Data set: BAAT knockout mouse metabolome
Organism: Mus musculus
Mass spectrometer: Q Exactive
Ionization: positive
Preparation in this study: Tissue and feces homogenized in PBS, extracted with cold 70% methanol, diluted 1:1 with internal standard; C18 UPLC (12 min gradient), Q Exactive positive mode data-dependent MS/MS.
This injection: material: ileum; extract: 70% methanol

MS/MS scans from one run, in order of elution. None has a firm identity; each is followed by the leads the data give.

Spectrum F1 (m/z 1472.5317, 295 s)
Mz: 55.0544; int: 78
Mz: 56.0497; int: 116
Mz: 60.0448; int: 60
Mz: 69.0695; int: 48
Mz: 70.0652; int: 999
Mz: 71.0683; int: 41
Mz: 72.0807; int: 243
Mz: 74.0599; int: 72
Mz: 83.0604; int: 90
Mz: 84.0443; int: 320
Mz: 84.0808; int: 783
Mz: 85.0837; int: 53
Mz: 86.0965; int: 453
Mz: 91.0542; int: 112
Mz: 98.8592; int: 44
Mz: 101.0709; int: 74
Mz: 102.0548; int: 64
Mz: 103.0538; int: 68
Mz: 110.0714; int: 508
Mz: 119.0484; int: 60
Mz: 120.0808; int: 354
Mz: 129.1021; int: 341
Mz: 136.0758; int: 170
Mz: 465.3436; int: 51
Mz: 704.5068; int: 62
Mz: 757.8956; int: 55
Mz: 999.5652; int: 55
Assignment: Fragments with one fitting formula: 136.0758 C8H10NO+, 129.1021 C6H13N2O+, 120.0808 C8H10N+, 110.0714 C5H8N3+, 103.0538 C8H7+, 102.0548 C4H8NO2+, 101.0709 C4H9N2O+, 91.0542 C7H7+, 86.0965 C5H12N+, 84.0808 C5H10N+, 84.0443 C4H6NO+, 83.0604 C4H7N2+, 74.0599 C3H8NO+, 72.0807 C4H10N+, 70.0652 C4H8N+, 60.0448 C2H6NO+, 56.0497 C3H6N+, 55.0544 C4H7+. Often a marker: 136.0758 (tyrosine immonium), 120.0808 (phenylalanine immonium), 110.0714 (histidine immonium); isomers are possible.

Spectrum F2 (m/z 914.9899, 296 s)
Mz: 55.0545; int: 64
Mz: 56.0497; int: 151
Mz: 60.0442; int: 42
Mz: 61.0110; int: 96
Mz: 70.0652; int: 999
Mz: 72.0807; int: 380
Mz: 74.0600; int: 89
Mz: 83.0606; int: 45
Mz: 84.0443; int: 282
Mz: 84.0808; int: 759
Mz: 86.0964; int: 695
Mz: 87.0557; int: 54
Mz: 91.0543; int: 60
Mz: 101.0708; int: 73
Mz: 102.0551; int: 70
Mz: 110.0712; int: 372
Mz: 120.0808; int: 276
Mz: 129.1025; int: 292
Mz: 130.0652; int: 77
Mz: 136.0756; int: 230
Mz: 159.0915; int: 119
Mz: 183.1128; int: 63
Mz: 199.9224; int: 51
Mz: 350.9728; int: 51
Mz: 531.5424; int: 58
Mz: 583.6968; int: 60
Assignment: Fragments with one fitting formula: 159.0915 C10H11N2+, 136.0756 C8H10NO+, 130.0652 C9H8N+, 129.1025 C6H13N2O+, 120.0808 C8H10N+, 110.0712 C5H8N3+, 102.0551 C4H8NO2+, 101.0708 C4H9N2O+, 91.0543 C7H7+, 87.0557 C3H7N2O+, 86.0964 C5H12N+, 84.0808 C5H10N+, 84.0443 C4H6NO+, 74.0600 C3H8NO+, 72.0807 C4H10N+, 70.0652 C4H8N+, 56.0497 C3H6N+, 55.0545 C4H7+. Often a marker: 136.0756 (tyrosine immonium), 120.0808 (phenylalanine immonium), 110.0712 (histidine immonium); isomers are possible.

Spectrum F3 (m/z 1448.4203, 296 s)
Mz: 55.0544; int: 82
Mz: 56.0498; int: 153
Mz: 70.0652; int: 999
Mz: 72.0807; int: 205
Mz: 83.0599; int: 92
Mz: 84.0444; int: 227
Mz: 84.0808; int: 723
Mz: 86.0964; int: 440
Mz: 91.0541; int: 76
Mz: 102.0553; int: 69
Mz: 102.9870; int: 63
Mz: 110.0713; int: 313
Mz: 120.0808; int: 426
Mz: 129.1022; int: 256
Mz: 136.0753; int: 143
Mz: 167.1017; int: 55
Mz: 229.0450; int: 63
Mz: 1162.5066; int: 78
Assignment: Fragments with one fitting formula: 136.0753 C8H10NO+, 129.1022 C6H13N2O+, 120.0808 C8H10N+, 110.0713 C5H8N3+, 102.0553 C4H8NO2+, 91.0541 C7H7+, 86.0964 C5H12N+, 84.0808 C5H10N+, 84.0444 C4H6NO+, 83.0599 C4H7N2+, 72.0807 C4H10N+, 70.0652 C4H8N+, 56.0498 C3H6N+, 55.0544 C4H7+. Often a marker: 120.0808 (phenylalanine immonium), 110.0713 (histidine immonium), 86.0964 (leucine or isoleucine immonium); isomers are possible.

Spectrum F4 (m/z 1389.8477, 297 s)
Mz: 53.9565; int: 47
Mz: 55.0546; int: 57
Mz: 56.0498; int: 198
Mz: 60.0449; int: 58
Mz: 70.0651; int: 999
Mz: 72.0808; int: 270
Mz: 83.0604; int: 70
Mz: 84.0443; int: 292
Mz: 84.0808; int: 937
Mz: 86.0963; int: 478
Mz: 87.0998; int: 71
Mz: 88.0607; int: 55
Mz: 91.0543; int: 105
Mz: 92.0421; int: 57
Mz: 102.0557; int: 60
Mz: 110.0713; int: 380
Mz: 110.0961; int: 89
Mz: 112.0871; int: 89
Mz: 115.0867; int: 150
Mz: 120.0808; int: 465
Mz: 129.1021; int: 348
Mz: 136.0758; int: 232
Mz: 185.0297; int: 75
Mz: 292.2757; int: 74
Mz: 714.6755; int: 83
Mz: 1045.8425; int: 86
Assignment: Fragments with one fitting formula: 136.0758 C8H10NO+, 129.1021 C6H13N2O+, 120.0808 C8H10N+, 115.0867 C5H11N2O+, 112.0871 C5H10N3+, 110.0961 C7H12N+, 110.0713 C5H8N3+, 91.0543 C7H7+, 86.0963 C5H12N+, 84.0808 C5H10N+, 84.0443 C4H6NO+, 83.0604 C4H7N2+, 72.0808 C4H10N+, 70.0651 C4H8N+, 60.0449 C2H6NO+, 56.0498 C3H6N+, 55.0546 C4H7+. Often a marker: 136.0758 (tyrosine immonium), 120.0808 (phenylalanine immonium), 110.0713 (histidine immonium); isomers are possible.

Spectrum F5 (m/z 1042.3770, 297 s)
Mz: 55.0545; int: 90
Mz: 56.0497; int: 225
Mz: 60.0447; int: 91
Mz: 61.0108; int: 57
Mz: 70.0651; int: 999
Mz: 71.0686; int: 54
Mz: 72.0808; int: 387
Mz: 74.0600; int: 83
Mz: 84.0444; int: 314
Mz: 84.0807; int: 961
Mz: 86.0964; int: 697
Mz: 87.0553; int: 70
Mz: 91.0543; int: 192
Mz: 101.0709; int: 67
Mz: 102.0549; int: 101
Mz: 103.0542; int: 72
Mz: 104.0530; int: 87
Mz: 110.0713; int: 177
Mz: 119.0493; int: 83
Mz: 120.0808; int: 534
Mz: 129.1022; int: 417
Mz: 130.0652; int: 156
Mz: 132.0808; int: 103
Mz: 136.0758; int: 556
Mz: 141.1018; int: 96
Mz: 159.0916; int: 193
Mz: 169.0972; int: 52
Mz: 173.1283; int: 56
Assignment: Fragments with one fitting formula: 173.1283 C8H17N2O2+, 169.0972 C8H13N2O2+, 159.0916 C10H11N2+, 141.1018 C7H13N2O+, 136.0758 C8H10NO+, 132.0808 C9H10N+, 130.0652 C9H8N+, 129.1022 C6H13N2O+, 120.0808 C8H10N+, 110.0713 C5H8N3+, 103.0542 C8H7+, 102.0549 C4H8NO2+, 101.0709 C4H9N2O+, 91.0543 C7H7+, 87.0553 C3H7N2O+, 86.0964 C5H12N+, 84.0807 C5H10N+, 84.0444 C4H6NO+, 74.0600 C3H8NO+, 72.0808 C4H10N+, 70.0651 C4H8N+, 60.0447 C2H6NO+, 56.0497 C3H6N+, 55.0545 C4H7+. Often a marker: 159.0916 (tryptophan immonium), 136.0758 (tyrosine immonium), 130.0652 (indole methylene); isomers are possible.

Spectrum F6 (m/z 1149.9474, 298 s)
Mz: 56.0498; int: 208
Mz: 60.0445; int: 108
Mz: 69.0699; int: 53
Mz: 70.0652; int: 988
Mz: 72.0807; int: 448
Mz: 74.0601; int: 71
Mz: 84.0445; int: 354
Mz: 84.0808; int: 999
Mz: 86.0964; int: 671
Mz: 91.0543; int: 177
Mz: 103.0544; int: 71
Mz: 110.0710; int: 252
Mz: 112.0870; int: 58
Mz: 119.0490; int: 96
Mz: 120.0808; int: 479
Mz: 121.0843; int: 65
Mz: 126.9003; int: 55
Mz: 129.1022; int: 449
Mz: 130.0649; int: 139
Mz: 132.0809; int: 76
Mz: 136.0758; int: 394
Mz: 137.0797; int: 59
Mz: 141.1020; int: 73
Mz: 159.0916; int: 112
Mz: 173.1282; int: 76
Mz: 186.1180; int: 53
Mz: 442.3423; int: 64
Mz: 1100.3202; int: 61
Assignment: Fragments with one fitting formula: 173.1282 C8H17N2O2+, 159.0916 C10H11N2+, 141.1020 C7H13N2O+, 136.0758 C8H10NO+, 132.0809 C9H10N+, 130.0649 C9H8N+, 129.1022 C6H13N2O+, 120.0808 C8H10N+, 112.0870 C5H10N3+, 110.0710 C5H8N3+, 103.0544 C8H7+, 91.0543 C7H7+, 86.0964 C5H12N+, 84.0808 C5H10N+, 84.0445 C4H6NO+, 74.0601 C3H8NO+, 72.0807 C4H10N+, 70.0652 C4H8N+, 69.0699 C5H9+, 60.0445 C2H6NO+, 56.0498 C3H6N+. Often a marker: 136.0758 (tyrosine immonium), 120.0808 (phenylalanine immonium), 110.0710 (histidine immonium); isomers are possible.

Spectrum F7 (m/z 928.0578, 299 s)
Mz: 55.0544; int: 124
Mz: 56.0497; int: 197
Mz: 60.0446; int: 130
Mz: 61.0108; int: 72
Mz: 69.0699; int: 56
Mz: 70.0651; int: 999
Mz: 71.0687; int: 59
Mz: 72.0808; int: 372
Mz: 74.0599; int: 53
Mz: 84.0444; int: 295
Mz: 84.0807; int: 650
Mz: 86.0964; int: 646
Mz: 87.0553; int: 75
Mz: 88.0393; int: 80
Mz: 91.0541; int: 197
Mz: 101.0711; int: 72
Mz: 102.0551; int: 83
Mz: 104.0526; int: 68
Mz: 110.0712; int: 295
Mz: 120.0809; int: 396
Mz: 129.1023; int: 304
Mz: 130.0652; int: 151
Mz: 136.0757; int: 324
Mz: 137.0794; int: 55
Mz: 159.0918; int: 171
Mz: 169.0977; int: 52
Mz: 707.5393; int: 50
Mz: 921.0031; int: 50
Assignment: Fragments with one fitting formula: 169.0977 C8H13N2O2+, 159.0918 C10H11N2+, 136.0757 C8H10NO+, 130.0652 C9H8N+, 129.1023 C6H13N2O+, 120.0809 C8H10N+, 110.0712 C5H8N3+, 102.0551 C4H8NO2+, 101.0711 C4H9N2O+, 91.0541 C7H7+, 88.0393 C3H6NO2+, 87.0553 C3H7N2O+, 86.0964 C5H12N+, 84.0807 C5H10N+, 84.0444 C4H6NO+, 74.0599 C3H8NO+, 72.0808 C4H10N+, 70.0651 C4H8N+, 69.0699 C5H9+, 60.0446 C2H6NO+, 56.0497 C3H6N+, 55.0544 C4H7+. Often a marker: 159.0918 (tryptophan immonium), 136.0757 (tyrosine immonium), 130.0652 (indole methylene); isomers are possible.

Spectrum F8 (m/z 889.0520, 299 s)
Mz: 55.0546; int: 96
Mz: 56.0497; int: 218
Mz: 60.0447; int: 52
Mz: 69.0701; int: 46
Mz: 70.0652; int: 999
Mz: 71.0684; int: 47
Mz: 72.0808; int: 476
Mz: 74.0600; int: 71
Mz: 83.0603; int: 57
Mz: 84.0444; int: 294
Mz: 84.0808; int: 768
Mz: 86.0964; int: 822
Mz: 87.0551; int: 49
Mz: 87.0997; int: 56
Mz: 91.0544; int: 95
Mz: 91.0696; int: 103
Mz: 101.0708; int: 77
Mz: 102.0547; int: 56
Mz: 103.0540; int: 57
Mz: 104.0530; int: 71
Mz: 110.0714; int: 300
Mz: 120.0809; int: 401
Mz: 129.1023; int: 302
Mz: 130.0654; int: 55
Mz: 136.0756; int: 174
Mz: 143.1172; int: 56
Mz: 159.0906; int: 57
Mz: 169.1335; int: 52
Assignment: Fragments with one fitting formula: 169.1335 C9H17N2O+, 136.0756 C8H10NO+, 130.0654 C9H8N+, 129.1023 C6H13N2O+, 120.0809 C8H10N+, 110.0714 C5H8N3+, 103.0540 C8H7+, 102.0547 C4H8NO2+, 101.0708 C4H9N2O+, 91.0544 C7H7+, 86.0964 C5H12N+, 84.0808 C5H10N+, 84.0444 C4H6NO+, 83.0603 C4H7N2+, 74.0600 C3H8NO+, 72.0808 C4H10N+, 70.0652 C4H8N+, 60.0447 C2H6NO+, 56.0497 C3H6N+, 55.0546 C4H7+. Often a marker: 136.0756 (tyrosine immonium), 120.0809 (phenylalanine immonium), 110.0714 (histidine immonium); isomers are possible.

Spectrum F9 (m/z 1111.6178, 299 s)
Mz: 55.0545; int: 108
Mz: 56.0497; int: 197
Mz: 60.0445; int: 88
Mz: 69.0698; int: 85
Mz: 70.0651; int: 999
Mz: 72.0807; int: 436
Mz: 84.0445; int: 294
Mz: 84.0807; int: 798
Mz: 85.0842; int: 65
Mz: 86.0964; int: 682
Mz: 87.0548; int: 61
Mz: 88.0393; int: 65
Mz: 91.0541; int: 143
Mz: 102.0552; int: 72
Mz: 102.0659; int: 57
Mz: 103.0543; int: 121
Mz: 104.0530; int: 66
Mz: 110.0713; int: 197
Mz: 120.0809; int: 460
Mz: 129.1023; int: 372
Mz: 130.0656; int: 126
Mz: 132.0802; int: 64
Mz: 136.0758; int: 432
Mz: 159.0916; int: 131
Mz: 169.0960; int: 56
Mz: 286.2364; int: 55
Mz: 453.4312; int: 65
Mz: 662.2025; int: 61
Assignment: Fragments with one fitting formula: 159.0916 C10H11N2+, 136.0758 C8H10NO+, 132.0802 C9H10N+, 130.0656 C9H8N+, 129.1023 C6H13N2O+, 120.0809 C8H10N+, 110.0713 C5H8N3+, 103.0543 C8H7+, 102.0659 C3H8N3O+, 102.0552 C4H8NO2+, 91.0541 C7H7+, 88.0393 C3H6NO2+, 87.0548 C3H7N2O+, 86.0964 C5H12N+, 84.0807 C5H10N+, 84.0445 C4H6NO+, 72.0807 C4H10N+, 70.0651 C4H8N+, 69.0698 C5H9+, 60.0445 C2H6NO+, 56.0497 C3H6N+, 55.0545 C4H7+. Often a marker: 136.0758 (tyrosine immonium), 120.0809 (phenylalanine immonium), 110.0713 (histidine immonium); isomers are possible.

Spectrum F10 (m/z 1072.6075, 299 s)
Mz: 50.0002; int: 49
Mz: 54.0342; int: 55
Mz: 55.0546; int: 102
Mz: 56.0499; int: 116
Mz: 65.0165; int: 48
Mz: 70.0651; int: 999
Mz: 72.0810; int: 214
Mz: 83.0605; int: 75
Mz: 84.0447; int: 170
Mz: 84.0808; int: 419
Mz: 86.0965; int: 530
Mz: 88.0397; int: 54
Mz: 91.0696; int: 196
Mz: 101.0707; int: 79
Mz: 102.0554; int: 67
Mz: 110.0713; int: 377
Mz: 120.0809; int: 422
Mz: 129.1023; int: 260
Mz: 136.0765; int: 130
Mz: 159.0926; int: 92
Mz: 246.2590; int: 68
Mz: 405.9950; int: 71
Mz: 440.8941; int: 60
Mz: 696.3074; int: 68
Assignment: Fragments with one fitting formula: 129.1023 C6H13N2O+, 120.0809 C8H10N+, 110.0713 C5H8N3+, 102.0554 C4H8NO2+, 101.0707 C4H9N2O+, 88.0397 C3H6NO2+, 86.0965 C5H12N+, 84.0808 C5H10N+, 84.0447 C4H6NO+, 83.0605 C4H7N2+, 72.0810 C4H10N+, 70.0651 C4H8N+, 56.0499 C3H6N+, 55.0546 C4H7+, 54.0342 C3H4N+. Often a marker: 120.0809 (phenylalanine immonium), 110.0713 (histidine immonium), 86.0965 (leucine or isoleucine immonium); isomers are possible.

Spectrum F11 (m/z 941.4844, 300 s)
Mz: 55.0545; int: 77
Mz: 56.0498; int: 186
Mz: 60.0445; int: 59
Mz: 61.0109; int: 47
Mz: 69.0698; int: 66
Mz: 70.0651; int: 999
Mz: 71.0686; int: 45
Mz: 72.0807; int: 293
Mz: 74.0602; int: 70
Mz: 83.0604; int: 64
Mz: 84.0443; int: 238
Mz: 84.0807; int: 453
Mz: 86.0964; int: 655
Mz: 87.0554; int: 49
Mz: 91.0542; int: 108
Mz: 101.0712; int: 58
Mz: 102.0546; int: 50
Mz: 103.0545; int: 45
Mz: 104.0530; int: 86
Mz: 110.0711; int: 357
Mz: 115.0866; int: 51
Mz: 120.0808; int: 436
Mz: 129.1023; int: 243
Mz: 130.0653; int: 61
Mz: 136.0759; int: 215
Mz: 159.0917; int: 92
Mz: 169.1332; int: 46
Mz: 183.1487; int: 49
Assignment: Fragments with one fitting formula: 159.0917 C10H11N2+, 136.0759 C8H10NO+, 130.0653 C9H8N+, 129.1023 C6H13N2O+, 120.0808 C8H10N+, 115.0866 C5H11N2O+, 110.0711 C5H8N3+, 102.0546 C4H8NO2+, 101.0712 C4H9N2O+, 91.0542 C7H7+, 86.0964 C5H12N+, 84.0807 C5H10N+, 84.0443 C4H6NO+, 83.0604 C4H7N2+, 74.0602 C3H8NO+, 72.0807 C4H10N+, 70.0651 C4H8N+, 69.0698 C5H9+, 60.0445 C2H6NO+, 56.0498 C3H6N+, 55.0545 C4H7+. Often a marker: 136.0759 (tyrosine immonium), 120.0808 (phenylalanine immonium), 110.0711 (histidine immonium); isomers are possible.

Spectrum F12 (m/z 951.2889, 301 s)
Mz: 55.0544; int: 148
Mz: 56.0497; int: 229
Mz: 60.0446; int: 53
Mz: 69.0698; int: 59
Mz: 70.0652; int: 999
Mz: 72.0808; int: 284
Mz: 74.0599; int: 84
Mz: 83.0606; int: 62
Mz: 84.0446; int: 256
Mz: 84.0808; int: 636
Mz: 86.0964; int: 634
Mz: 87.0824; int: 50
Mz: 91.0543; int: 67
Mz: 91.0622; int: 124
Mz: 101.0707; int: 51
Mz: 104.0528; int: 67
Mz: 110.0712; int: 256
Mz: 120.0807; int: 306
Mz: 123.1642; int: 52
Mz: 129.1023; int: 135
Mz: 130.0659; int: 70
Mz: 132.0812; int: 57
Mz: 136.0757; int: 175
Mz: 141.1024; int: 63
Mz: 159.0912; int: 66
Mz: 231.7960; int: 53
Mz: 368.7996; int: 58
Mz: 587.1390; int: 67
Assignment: Fragments with one fitting formula: 159.0912 C10H11N2+, 141.1024 C7H13N2O+, 136.0757 C8H10NO+, 132.0812 C9H10N+, 129.1023 C6H13N2O+, 120.0807 C8H10N+, 110.0712 C5H8N3+, 101.0707 C4H9N2O+, 91.0543 C7H7+, 86.0964 C5H12N+, 84.0808 C5H10N+, 84.0446 C4H6NO+, 83.0606 C4H7N2+, 74.0599 C3H8NO+, 72.0808 C4H10N+, 70.0652 C4H8N+, 69.0698 C5H9+, 60.0446 C2H6NO+, 56.0497 C3H6N+, 55.0544 C4H7+. Often a marker: 136.0757 (tyrosine immonium), 120.0807 (phenylalanine immonium), 110.0712 (histidine immonium); isomers are possible.

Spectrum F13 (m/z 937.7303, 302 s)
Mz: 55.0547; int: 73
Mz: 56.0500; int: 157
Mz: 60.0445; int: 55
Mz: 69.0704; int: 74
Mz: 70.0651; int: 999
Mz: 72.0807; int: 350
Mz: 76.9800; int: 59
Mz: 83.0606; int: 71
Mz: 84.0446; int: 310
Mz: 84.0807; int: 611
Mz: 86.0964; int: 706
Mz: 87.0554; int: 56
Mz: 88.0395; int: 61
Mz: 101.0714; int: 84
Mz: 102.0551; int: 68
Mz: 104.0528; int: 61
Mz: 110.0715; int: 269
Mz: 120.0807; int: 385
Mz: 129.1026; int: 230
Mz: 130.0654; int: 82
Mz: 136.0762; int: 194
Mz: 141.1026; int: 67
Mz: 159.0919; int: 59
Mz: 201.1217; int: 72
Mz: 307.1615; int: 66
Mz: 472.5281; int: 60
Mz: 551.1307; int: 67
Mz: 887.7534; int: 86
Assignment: Fragments with one fitting formula: 159.0919 C10H11N2+, 141.1026 C7H13N2O+, 136.0762 C8H10NO+, 130.0654 C9H8N+, 129.1026 C6H13N2O+, 120.0807 C8H10N+, 110.0715 C5H8N3+, 102.0551 C4H8NO2+, 101.0714 C4H9N2O+, 88.0395 C3H6NO2+, 87.0554 C3H7N2O+, 86.0964 C5H12N+, 84.0807 C5H10N+, 84.0446 C4H6NO+, 83.0606 C4H7N2+, 72.0807 C4H10N+, 70.0651 C4H8N+, 69.0704 C5H9+, 60.0445 C2H6NO+, 56.0500 C3H6N+, 55.0547 C4H7+. Often a marker: 136.0762 (tyrosine immonium), 120.0807 (phenylalanine immonium), 110.0715 (histidine immonium); isomers are possible.

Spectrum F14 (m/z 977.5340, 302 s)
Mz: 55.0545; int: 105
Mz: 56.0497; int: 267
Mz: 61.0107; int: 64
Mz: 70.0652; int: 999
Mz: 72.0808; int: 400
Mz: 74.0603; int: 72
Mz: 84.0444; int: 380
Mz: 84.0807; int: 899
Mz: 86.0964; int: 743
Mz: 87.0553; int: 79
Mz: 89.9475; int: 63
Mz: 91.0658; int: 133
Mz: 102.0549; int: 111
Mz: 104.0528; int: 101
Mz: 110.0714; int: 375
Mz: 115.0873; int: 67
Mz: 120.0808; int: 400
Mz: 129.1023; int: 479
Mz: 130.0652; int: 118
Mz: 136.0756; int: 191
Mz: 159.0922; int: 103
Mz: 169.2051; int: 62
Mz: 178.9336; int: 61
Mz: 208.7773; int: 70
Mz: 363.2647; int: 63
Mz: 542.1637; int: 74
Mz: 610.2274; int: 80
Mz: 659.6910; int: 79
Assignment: Fragments with one fitting formula: 159.0922 C10H11N2+, 136.0756 C8H10NO+, 130.0652 C9H8N+, 129.1023 C6H13N2O+, 120.0808 C8H10N+, 110.0714 C5H8N3+, 102.0549 C4H8NO2+, 87.0553 C3H7N2O+, 86.0964 C5H12N+, 84.0807 C5H10N+, 84.0444 C4H6NO+, 74.0603 C3H8NO+, 72.0808 C4H10N+, 70.0652 C4H8N+, 56.0497 C3H6N+, 55.0545 C4H7+. Often a marker: 136.0756 (tyrosine immonium), 120.0808 (phenylalanine immonium), 110.0714 (histidine immonium); isomers are possible.

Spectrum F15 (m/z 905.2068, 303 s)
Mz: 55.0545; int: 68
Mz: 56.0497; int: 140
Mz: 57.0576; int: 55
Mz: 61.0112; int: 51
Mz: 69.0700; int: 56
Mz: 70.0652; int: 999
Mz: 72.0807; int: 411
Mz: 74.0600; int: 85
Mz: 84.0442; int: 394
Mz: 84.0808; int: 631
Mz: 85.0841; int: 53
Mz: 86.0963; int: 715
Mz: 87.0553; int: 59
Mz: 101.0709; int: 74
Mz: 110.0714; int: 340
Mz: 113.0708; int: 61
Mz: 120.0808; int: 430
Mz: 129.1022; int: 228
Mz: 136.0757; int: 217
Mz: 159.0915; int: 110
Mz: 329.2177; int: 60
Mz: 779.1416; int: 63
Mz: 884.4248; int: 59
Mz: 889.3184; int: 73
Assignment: Fragments with one fitting formula: 159.0915 C10H11N2+, 136.0757 C8H10NO+, 129.1022 C6H13N2O+, 120.0808 C8H10N+, 113.0708 C5H9N2O+, 110.0714 C5H8N3+, 101.0709 C4H9N2O+, 87.0553 C3H7N2O+, 86.0963 C5H12N+, 84.0808 C5H10N+, 84.0442 C4H6NO+, 74.0600 C3H8NO+, 72.0807 C4H10N+, 70.0652 C4H8N+, 69.0700 C5H9+, 56.0497 C3H6N+, 55.0545 C4H7+. Often a marker: 136.0757 (tyrosine immonium), 120.0808 (phenylalanine immonium), 110.0714 (histidine immonium); isomers are possible.

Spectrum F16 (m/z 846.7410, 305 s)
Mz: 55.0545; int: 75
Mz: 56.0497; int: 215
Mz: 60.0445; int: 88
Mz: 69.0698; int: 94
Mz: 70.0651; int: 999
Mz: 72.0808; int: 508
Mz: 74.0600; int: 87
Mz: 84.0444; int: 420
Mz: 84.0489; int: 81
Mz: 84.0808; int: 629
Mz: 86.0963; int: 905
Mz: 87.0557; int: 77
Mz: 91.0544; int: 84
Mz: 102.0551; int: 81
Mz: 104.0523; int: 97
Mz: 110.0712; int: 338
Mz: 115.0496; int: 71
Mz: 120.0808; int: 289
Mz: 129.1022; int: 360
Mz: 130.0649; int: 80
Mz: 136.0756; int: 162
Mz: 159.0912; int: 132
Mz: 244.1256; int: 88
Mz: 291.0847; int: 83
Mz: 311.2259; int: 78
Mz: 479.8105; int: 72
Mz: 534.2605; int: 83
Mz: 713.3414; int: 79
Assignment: Fragments with one fitting formula: 159.0912 C10H11N2+, 136.0756 C8H10NO+, 130.0649 C9H8N+, 129.1022 C6H13N2O+, 120.0808 C8H10N+, 110.0712 C5H8N3+, 102.0551 C4H8NO2+, 91.0544 C7H7+, 87.0557 C3H7N2O+, 86.0963 C5H12N+, 84.0808 C5H10N+, 84.0444 C4H6NO+, 74.0600 C3H8NO+, 72.0808 C4H10N+, 70.0651 C4H8N+, 69.0698 C5H9+, 60.0445 C2H6NO+, 56.0497 C3H6N+, 55.0545 C4H7+. Often a marker: 136.0756 (tyrosine immonium), 120.0808 (phenylalanine immonium), 110.0712 (histidine immonium); isomers are possible.

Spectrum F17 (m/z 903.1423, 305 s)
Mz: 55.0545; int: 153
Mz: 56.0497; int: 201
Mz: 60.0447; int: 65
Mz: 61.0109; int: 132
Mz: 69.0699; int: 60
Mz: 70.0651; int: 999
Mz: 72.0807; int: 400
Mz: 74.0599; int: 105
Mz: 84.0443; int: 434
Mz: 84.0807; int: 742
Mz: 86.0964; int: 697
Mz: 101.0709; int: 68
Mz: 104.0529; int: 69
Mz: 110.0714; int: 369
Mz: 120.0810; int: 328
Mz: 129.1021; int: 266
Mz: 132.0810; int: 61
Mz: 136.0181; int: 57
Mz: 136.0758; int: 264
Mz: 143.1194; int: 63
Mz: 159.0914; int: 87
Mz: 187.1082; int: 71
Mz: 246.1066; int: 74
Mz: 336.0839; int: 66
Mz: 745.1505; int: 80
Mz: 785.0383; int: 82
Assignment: Fragments with one fitting formula: 159.0914 C10H11N2+, 136.0758 C8H10NO+, 132.0810 C9H10N+, 129.1021 C6H13N2O+, 120.0810 C8H10N+, 110.0714 C5H8N3+, 101.0709 C4H9N2O+, 86.0964 C5H12N+, 84.0807 C5H10N+, 84.0443 C4H6NO+, 74.0599 C3H8NO+, 72.0807 C4H10N+, 70.0651 C4H8N+, 69.0699 C5H9+, 60.0447 C2H6NO+, 56.0497 C3H6N+, 55.0545 C4H7+. Often a marker: 136.0758 (tyrosine immonium), 120.0810 (phenylalanine immonium), 110.0714 (histidine immonium); isomers are possible.

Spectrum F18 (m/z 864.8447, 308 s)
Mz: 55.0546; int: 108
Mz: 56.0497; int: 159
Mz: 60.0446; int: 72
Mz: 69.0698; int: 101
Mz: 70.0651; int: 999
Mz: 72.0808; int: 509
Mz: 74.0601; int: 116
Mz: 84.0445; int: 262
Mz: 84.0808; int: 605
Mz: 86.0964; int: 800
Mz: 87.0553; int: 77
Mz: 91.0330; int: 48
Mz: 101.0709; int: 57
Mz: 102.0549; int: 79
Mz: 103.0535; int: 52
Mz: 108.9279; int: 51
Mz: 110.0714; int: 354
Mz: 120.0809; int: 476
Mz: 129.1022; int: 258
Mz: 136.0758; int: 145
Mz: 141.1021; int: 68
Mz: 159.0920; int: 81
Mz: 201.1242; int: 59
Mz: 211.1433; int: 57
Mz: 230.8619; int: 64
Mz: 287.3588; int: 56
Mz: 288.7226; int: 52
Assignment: Fragments with one fitting formula: 159.0920 C10H11N2+, 141.1021 C7H13N2O+, 136.0758 C8H10NO+, 129.1022 C6H13N2O+, 120.0809 C8H10N+, 110.0714 C5H8N3+, 102.0549 C4H8NO2+, 101.0709 C4H9N2O+, 87.0553 C3H7N2O+, 86.0964 C5H12N+, 84.0808 C5H10N+, 84.0445 C4H6NO+, 74.0601 C3H8NO+, 72.0808 C4H10N+, 70.0651 C4H8N+, 69.0698 C5H9+, 60.0446 C2H6NO+, 56.0497 C3H6N+, 55.0546 C4H7+. Often a marker: 120.0809 (phenylalanine immonium), 110.0714 (histidine immonium), 86.0964 (leucine or isoleucine immonium); isomers are possible.

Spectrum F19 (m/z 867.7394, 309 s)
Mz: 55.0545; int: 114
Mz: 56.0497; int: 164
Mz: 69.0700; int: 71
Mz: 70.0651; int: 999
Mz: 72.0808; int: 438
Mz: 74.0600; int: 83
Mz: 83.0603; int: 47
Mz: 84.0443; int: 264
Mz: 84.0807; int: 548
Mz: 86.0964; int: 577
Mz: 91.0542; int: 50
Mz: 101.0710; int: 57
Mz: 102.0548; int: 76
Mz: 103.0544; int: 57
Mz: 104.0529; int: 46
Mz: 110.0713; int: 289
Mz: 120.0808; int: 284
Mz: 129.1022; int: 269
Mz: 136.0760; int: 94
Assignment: Fragments with one fitting formula: 136.0760 C8H10NO+, 129.1022 C6H13N2O+, 120.0808 C8H10N+, 110.0713 C5H8N3+, 103.0544 C8H7+, 102.0548 C4H8NO2+, 101.0710 C4H9N2O+, 86.0964 C5H12N+, 84.0807 C5H10N+, 84.0443 C4H6NO+, 74.0600 C3H8NO+, 72.0808 C4H10N+, 70.0651 C4H8N+, 69.0700 C5H9+, 56.0497 C3H6N+, 55.0545 C4H7+. Often a marker: 120.0808 (phenylalanine immonium), 110.0713 (histidine immonium), 86.0964 (leucine or isoleucine immonium); isomers are possible.
